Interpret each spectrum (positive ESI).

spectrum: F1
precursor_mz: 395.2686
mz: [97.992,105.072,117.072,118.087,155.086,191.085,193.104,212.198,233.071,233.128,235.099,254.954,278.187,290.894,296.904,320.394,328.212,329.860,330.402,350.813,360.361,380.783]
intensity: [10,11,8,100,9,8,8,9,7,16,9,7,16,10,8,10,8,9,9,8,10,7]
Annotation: Small ions: 118.087 C5H12NO2+, 117.072 C9H9+, 105.072 C8H9+. Formula: undetermined. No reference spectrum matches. tR 4.6 min.

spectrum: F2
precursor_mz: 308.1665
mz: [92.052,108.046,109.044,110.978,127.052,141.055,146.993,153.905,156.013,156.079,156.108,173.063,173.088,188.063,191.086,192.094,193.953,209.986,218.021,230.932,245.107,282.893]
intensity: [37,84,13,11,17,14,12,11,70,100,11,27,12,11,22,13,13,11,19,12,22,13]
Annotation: Small ions: 108.046 C6H6NO+. Formula: undetermined. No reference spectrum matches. tR 4.0 min.

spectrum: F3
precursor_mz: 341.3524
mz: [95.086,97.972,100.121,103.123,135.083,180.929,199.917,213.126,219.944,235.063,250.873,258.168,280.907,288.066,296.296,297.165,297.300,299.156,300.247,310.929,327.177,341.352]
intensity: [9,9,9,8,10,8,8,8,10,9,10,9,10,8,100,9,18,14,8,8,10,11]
annotation: ["C7H11+",null,null,"C5H15N2+",null,null,null,null,null,null,null,null,null,null,"C19H38NO+",null,null,null,null,null,null,"precursor"]
Annotation: Ion formula probably C21H45N2O+. A better scan would help confirm this. Confidence 0.79. tR 6.5 min.

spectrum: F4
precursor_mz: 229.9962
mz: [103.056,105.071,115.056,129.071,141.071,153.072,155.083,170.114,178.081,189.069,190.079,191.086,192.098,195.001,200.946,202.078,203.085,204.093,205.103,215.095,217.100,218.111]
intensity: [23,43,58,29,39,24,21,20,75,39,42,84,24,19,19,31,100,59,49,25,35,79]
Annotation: Formula: undetermined. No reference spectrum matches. tR 4.7 min.

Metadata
Acquired on: maXis
Study design: Fecal metabolomics of young male mice given human milk oligosaccharides or related oligosaccharides (2FL, 3SL, 6SL, GOS, pooled HMO) in drinking water. Feces were sampled before, during and after treatment to follow the metabolic effect over time.
This injection: run type: blank; method: C18 reverse phase, positive ESI LC-MS/MS
Keywords: Metabolomics
MassIVE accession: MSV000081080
